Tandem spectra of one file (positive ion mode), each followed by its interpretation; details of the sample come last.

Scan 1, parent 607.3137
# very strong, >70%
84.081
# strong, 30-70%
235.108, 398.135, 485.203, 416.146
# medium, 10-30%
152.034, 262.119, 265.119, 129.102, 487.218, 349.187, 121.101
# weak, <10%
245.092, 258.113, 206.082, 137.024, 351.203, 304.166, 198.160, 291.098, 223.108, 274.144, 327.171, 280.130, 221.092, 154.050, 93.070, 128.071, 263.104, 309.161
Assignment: Best ion formula, uncertain: C33H43N4O7+. Confidence 0.51. It comes off at 458 s.
Assigned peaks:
  84.081 C5H10N+
  121.101 C9H13+
  129.102 C6H13N2O+
  137.024 C7H5O3+
  152.034 C7H6NO3+
  206.082 C11H12NO3+
  235.108 C12H15N2O3+
  245.092 C13H13N2O3+
  258.113 C15H16NO3+
  262.119 C13H16N3O3+
  265.119 C13H17N2O4+
  349.187 C17H25N4O4+
  398.135 C20H20N3O6+
  416.146 C20H22N3O7+
  485.203 C24H29N4O7+
  487.218 C24H31N4O7+

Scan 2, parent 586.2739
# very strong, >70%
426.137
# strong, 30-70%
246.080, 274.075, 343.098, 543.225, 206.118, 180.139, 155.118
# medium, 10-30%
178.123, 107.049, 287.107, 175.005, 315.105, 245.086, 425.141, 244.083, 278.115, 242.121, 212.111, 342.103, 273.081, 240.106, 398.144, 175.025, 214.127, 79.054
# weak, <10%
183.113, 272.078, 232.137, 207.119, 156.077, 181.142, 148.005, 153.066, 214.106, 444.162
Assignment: Low-mass fragments fit 156.077 C6H10N3O2+, 155.118 C8H15N2O+, 153.066 C7H9N2O2+, 107.049 C7H7O+, 79.054 C6H7+. No formula scored well. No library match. It comes off at 459 s.

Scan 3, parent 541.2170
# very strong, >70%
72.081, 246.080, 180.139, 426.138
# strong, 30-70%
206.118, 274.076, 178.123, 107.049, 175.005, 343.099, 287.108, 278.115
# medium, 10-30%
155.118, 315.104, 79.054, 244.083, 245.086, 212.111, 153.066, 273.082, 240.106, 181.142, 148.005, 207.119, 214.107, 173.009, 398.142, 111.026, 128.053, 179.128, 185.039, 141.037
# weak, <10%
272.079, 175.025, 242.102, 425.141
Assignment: [M+H]+ of C24H36N4O6S2; probably Romidepsin, CC=C1NC(=O)C2CSSCCC=CC(CC(=O)NC(C(C)C)C(=O)N2)OC(=O)C(C(C)C)NC1=O or a near isomer. Confidence 0.79. It comes off at 459 s.
Candidates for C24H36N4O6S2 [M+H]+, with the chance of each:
  Romidepsin, CC=C1NC(=O)C2CSSCCC=CC(CC(=O)NC(C(C)C)C(=O)N2)OC(=O)C(C(C)C)NC1=O: 0.31
  other: 0.69
Assigned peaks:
  72.081 C4H10N+
  79.054 C6H7+
  107.049 C7H7O+
  111.026 C6H7S+
  128.053 C6H10NS+
  141.037 C7H9OS+
  153.066 C7H9N2O2+
  155.118 C8H15N2O+
  173.009 C7H9OS2+
  175.005 C6H7O4S+
  178.123 C11H16NO+
  180.139 C11H18NO+
  206.118 C12H16NO2+
  212.111 C11H18NOS+
  214.107 C10H16NO4+
  240.106 C12H18NO2S+
  242.102 C11H16NO5+
  245.086 C12H13N4S+
  246.080 C10H16NO4S+
  274.076 C11H16NO5S+
  287.108 C20H15O2+
  426.138 C18H26N4O4S2+•

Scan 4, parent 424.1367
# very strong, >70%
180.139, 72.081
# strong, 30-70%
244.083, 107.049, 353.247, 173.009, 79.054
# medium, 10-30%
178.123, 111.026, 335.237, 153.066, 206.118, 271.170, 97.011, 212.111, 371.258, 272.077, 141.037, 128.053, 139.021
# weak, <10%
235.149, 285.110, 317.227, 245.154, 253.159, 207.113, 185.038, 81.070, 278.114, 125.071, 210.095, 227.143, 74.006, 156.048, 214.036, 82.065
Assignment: Ranked ion formulas (unconfirmed): C19H26N3O4S2+ (score 0.54, explains 86%). If right, neutral C19H25N3O4S2, [M+H]+. Assuming C19H26N3O4S2+: peaks explained: 285.110 C13H21N2OS2+, 278.114 C13H16N3O4+, 272.077 C12H18NO2S2+, 271.170 C18H23O2+, 253.159 C18H21O+, 245.154 C16H21O2+, 244.083 C11H18NOS2+, 235.149 C18H19+, 227.143 C16H19O+, 214.036 C9H12NOS2+, 212.111 C11H18NOS+, 210.095 C11H16NOS+, 207.113 C11H15N2O2+, 206.118 C12H16NO2+, 180.139 C11H18NO+, 178.123 C11H16NO+, 173.009 C7H9OS2+, 156.048 C7H10NOS+, 153.066 C7H9N2O2+, 141.037 C7H9OS+, 139.021 C7H7OS+, 128.053 C6H10NS+, 125.071 C6H9N2O+, 111.026 C6H7S+, 107.049 C7H7O+, 97.011 C5H5S+, 82.065 C5H8N+, 81.070 C6H9+, 79.054 C6H7+, 74.006 C2H4NS+, 72.081 C4H10N+. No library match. It comes off at 460 s.

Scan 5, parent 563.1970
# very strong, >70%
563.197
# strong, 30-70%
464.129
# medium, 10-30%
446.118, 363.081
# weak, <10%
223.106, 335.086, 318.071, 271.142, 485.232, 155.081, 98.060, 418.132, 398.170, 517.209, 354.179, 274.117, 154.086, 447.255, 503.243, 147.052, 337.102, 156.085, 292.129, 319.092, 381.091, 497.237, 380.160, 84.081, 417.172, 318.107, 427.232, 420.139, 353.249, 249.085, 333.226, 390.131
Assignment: [M+Na]+ of C24H36N4O6S2; probably Romidepsin, CC=C1NC(=O)C2CSSCCC=CC(CC(=O)NC(C(C)C)C(=O)N2)OC(=O)C(C(C)C)NC1=O or a near isomer. Confidence 0.83. It comes off at 460 s.
Candidates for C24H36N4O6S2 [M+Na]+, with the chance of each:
  Romidepsin, CC=C1NC(=O)C2CSSCCC=CC(CC(=O)NC(C(C)C)C(=O)N2)OC(=O)C(C(C)C)NC1=O: 0.25
  CC=C1NC(=O)C2CSSCCC=CC(COC(=O)C(C(C)C)NC1=O)C(=O)NC(C(C)C)C(=O)N2: 0.04
  other: 0.71
Assigned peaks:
  98.060 C5H8NO+
  147.052 C6H8N2NaO+
  154.086 C8H12NO2+
  155.081 C7H11N2O2+
  223.106 C9H16N2NaO3+
  271.142 C14H20N2NaO2+
  274.117 C12H17N3NaO3+
  354.179 C18H25N3NaO3+
  363.081 C15H20N2NaO3S2+
  446.118 C19H25N3NaO4S2+
  464.129 C19H27N3NaO5S2+ (C5H9NO lost)
  497.237 C24H34N4NaO6+ (H2S2 lost)
  517.209 C23H34N4NaO6S+ (CH2S lost)
  563.197 C24H36N4NaO6S2+ precursor

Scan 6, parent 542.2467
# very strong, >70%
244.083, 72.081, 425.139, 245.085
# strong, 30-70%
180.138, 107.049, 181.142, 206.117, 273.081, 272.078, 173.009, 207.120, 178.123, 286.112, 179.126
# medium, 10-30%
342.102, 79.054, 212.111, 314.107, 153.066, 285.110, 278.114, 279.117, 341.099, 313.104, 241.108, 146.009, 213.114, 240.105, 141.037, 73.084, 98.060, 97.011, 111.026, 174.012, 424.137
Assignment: Low-mass fragments fit 153.066 C7H9N2O2+, 107.049 C7H7O+, 98.060 C5H8NO+, 79.054 C6H7+, 72.081 C4H10N+. No formula scored well. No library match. It comes off at 460 s.

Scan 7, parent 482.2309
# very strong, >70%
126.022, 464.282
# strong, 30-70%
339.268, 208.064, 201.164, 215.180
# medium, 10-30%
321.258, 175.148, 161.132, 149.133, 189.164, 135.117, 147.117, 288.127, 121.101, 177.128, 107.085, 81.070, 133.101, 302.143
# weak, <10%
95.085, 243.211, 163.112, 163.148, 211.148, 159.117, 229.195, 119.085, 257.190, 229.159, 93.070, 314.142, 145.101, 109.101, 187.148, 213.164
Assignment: Low-mass fragments fit 163.148 C12H19+, 163.112 C11H15O+, 161.132 C12H17+, 159.117 C12H15+, 149.133 C11H17+, 147.117 C11H15+, 145.101 C11H13+, 135.117 C10H15+, 133.101 C10H13+, 121.101 C9H13+, 119.085 C9H11+, 109.101 C8H13+, 107.085 C8H11+, 95.085 C7H11+, 93.070 C7H9+, 81.070 C6H9+. No formula scored well. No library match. It comes off at 461 s.

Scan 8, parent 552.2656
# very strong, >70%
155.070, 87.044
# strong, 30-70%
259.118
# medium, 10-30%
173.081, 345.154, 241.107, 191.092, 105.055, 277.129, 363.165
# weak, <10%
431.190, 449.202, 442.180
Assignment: [M+NH4]+ of C24H38O13, probably CC(O)CC(=O)OC(C)CC(=O)OC(C)CC(=O)OC(C)CC(=O)OC(C)CC(=O)OC(C)CC(=O)O. Confidence 0.76. It comes off at 461 s.
Candidates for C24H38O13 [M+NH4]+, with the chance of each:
  CC(O)CC(=O)OC(C)CC(=O)OC(C)CC(=O)OC(C)CC(=O)OC(C)CC(=O)OC(C)CC(=O)O: 0.76
  other: 0.24
Assigned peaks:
  87.044 C4H7O2+
  105.055 C4H9O3+
  155.070 C8H11O3+
  173.081 C8H13O4+
  191.092 C8H15O5+
  241.107 C12H17O5+
  259.118 C12H19O6+
  277.129 C12H21O7+
  345.154 C16H25O8+
  363.165 C16H27O9+
  431.190 C20H31O10+

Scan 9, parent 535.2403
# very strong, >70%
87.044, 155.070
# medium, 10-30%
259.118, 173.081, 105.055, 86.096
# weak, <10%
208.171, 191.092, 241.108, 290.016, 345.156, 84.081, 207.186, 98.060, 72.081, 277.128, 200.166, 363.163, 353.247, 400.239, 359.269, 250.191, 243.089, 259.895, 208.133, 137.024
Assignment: Low-mass fragments fit 155.070 C8H11O3+, 105.055 C4H9O3+, 98.060 C5H8NO+, 87.044 C4H7O2+, 86.096 C5H12N+, 84.081 C5H10N+. No formula scored well. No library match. It comes off at 462 s.

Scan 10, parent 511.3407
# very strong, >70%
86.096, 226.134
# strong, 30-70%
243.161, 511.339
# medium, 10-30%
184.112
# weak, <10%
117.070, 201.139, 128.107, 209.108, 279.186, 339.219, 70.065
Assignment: Low-mass fragments fit 128.107 C7H14NO+, 117.070 C9H9+, 86.096 C5H12N+. No formula scored well. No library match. It comes off at 463 s.

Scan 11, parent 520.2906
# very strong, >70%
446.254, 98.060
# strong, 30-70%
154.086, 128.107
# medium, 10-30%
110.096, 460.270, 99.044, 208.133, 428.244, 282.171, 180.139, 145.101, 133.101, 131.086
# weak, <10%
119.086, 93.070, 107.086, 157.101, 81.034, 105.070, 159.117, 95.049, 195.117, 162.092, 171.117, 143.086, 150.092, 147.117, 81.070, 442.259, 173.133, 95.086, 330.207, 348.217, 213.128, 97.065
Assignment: [M+H]+ of C28H41NO8; a weak lead is CC(=O)OC(C)C=CC(=O)NC1CC(C)C(CC=C(C)C=CC2OC(CC=O)CC3(CO3)C2O)OC1C or something close to it. Confidence 0.51. It comes off at 464 s.
Candidates, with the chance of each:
  Thailanstatin D, CC(=O)OC(C)C=CC(=O)NC1CC(C)C(CC=C(C)C=CC2CC3(CO3)CC(CC(=O)O)O2)OC1C as [M+H]+: 0.20
  CC(=O)OC(C)C=CC(=O)NC1CC(C)C(CC=C(C)C=CC2OC(CC(=O)O)CC(CO)C2O)OC1C as [M+H-H2O]+: 0.04
  CC(=O)OC(C)C=CC(=O)NC1CC(C)C(CC=C(C)C=CC2OC(CC=O)CC3(CO3)C2O)OC1C as [M+H]+: 0.04
  other: 0.72
Assigned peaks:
  81.034 C5H5O+
  81.070 C6H9+
  93.070 C7H9+
  95.049 C6H7O+
  95.086 C7H11+
  97.065 C6H9O+
  98.060 C5H8NO+
  99.044 C5H7O2+
  105.070 C8H9+
  107.086 C8H11+
  110.096 C7H12N+
  119.086 C9H11+
  128.107 C7H14NO+
  131.086 C10H11+
  133.101 C10H13+
  143.086 C11H11+
  145.101 C11H13+
  147.117 C11H15+
  150.092 C9H12NO+
  154.086 C8H12NO2+
  157.101 C12H13+
  159.117 C12H15+
  162.092 C10H12NO+
  171.117 C13H15+
  173.133 C13H17+
  180.139 C11H18NO+
  195.117 C15H15+
  208.133 C12H18NO2+
  213.128 C15H17O+
  282.171 C15H24NO4+
  330.207 C20H28NO3+
  348.217 C20H30NO4+
  428.244 C25H34NO5+ (C3H8O3 lost)
  442.259 C26H36NO5+ (C2H6O3 lost)
  446.254 C25H36NO6+ (C3H6O2 lost)
  460.270 C26H38NO6+ (C2H4O2 lost)

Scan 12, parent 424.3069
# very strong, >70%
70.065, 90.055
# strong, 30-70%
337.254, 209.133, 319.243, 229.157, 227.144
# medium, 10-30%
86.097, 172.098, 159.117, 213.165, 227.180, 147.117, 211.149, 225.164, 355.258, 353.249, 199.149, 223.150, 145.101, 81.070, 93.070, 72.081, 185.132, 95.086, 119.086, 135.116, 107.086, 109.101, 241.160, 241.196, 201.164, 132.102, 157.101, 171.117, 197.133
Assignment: Best ion formula, uncertain: C24H42NO5+. Confidence 0.60. It comes off at 464 s.
Candidates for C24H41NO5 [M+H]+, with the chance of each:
  CC(CCC(=O)NO)C1CCC2C3C(O)CC4CC(O)CCC4(C)C3CC(O)C12C: 0.38
  other: 0.62
Assigned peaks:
  70.065 C4H8N+
  72.081 C4H10N+
  81.070 C6H9+
  86.097 C5H12N+
  90.055 C3H8NO2+
  93.070 C7H9+
  95.086 C7H11+
  107.086 C8H11+
  109.101 C8H13+
  119.086 C9H11+
  132.102 C6H14NO2+
  135.116 C10H15+
  145.101 C11H13+
  147.117 C11H15+
  157.101 C12H13+
  159.117 C12H15+
  171.117 C13H15+
  172.098 C8H14NO3+
  185.132 C14H17+
  197.133 C15H17+
  199.149 C15H19+
  201.164 C15H21+
  209.133 C16H17+
  211.149 C16H19+
  213.165 C16H21+
  225.164 C17H21+
  227.144 C16H19O+
  227.180 C17H23+

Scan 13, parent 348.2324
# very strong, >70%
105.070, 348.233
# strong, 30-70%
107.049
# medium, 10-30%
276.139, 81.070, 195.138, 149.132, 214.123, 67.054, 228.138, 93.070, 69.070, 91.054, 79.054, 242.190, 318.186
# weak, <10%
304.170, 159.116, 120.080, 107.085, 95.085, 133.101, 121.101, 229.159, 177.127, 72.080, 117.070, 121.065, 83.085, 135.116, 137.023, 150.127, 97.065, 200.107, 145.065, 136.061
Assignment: Likely formula C24H29NO ([M+H]+, ion C24H30NO+). Confidence 0.82. It comes off at 465 s.
Assigned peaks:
  67.054 C5H7+
  69.070 C5H9+
  72.080 C4H10N+
  79.054 C6H7+
  81.070 C6H9+
  83.085 C6H11+
  91.054 C7H7+
  93.070 C7H9+
  95.085 C7H11+
  97.065 C6H9O+
  105.070 C8H9+
  107.049 C7H7O+
  107.085 C8H11+
  117.070 C9H9+
  120.080 C8H10N+
  121.065 C8H9O+
  121.101 C9H13+
  133.101 C10H13+
  135.116 C10H15+
  149.132 C11H17+
  150.127 C10H16N+
  159.116 C12H15+
  177.127 C12H17O+
  200.107 C13H14NO+
  214.123 C14H16NO+
  228.138 C15H18NO+
  229.159 C16H21O+
  242.190 C17H24N+
  276.139 C19H18NO+ (C5H12 lost)
  304.170 C21H22NO+ (C3H8 lost)
  318.186 C22H24NO+ (C2H6 lost)
  348.233 C24H30NO+ precursor

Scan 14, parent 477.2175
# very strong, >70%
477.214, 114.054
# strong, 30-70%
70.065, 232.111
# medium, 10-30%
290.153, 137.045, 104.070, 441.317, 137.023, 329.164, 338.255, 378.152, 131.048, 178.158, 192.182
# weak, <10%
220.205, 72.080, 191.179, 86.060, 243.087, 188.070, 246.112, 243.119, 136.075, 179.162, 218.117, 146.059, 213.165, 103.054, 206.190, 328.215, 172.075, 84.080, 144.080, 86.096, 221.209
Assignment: Low-mass fragments fit 104.070 C4H10NO2+, 103.054 C8H7+, 86.096 C5H12N+, 86.060 C4H8NO+, 84.080 C5H10N+, 72.080 C4H10N+, 70.065 C4H8N+. No formula scored well. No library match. It comes off at 465 s.

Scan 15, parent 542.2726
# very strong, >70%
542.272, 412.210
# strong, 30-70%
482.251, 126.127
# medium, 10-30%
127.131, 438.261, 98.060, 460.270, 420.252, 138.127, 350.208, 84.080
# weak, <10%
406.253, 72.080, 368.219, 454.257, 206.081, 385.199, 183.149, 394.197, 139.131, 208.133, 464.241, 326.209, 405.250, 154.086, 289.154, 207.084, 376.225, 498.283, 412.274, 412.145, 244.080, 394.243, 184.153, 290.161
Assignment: [M+Na]+ of C28H41NO8; a weak lead is Thailanstatin D, CC(=O)OC(C)C=CC(=O)NC1CC(C)C(CC=C(C)C=CC2CC3(CO3)CC(CC(=O)O)O2)OC1C or something close to it. Confidence 0.50. It comes off at 467 s.
Candidates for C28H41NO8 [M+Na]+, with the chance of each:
  Thailanstatin D, CC(=O)OC(C)C=CC(=O)NC1CC(C)C(CC=C(C)C=CC2CC3(CO3)CC(CC(=O)O)O2)OC1C: 0.12
  CC(=O)OC(C)C=CC(=O)NC1CC(C)C(CC=C(C)C=CC2OC(CC=O)CC3(CO3)C2O)OC1C: 0.05
  Spliceostatin D, C=C1CC(CC(=O)O)OC(C=CC(C)=CCC2OC(C)C(NC(=O)C=CC(C)OC(C)=O)CC2C)C1O: 0.05
  other: 0.78
Assigned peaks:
  72.080 C4H10N+
  84.080 C5H10N+
  98.060 C5H8NO+
  126.127 C8H16N+
  138.127 C9H16N+
  206.081 C11H12NO3+
  208.133 C12H18NO2+
  350.208 C21H29NNaO2+
  368.219 C21H31NNaO3+
  385.199 C21H30NaO5+
  412.210 C22H31NNaO5+
  438.261 C25H37NNaO4+
  454.257 C25H37NNaO5+ (C3H4O3 lost)
  460.270 C26H38NO6+ (C2H3NaO2 lost)
  482.251 C26H37NNaO6+ (C2H4O2 lost)
  542.272 C28H41NNaO8+ precursor

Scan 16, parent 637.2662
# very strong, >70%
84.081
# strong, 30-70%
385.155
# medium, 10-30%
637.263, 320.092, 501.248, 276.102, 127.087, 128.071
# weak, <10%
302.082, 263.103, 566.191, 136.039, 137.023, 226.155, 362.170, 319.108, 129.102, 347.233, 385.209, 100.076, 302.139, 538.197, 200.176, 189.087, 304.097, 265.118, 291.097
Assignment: Low-mass fragments fit 128.071 C6H10NO2+, 127.087 C6H11N2O+, 84.081 C5H10N+. Ranked ion formulas (unconfirmed): C36H37N4O7+ (score 0.11, explains 100%). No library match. It comes off at 467 s.

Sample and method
Organism or sample type: Burkholderia
Instrument: Orbitrap ID-X
Study design: Lasso peptide biosynthetic gene clusters were expressed in heterologous hosts (Burkholderia, Escherichia coli, Streptomyces coelicolor). Cultures were grown in different media and extracted with several methods, with empty-vector strains as controls.
Extract: butanol
Medium: 2S4G
Method: Orbitrap ID-X LC-MS/MS
Data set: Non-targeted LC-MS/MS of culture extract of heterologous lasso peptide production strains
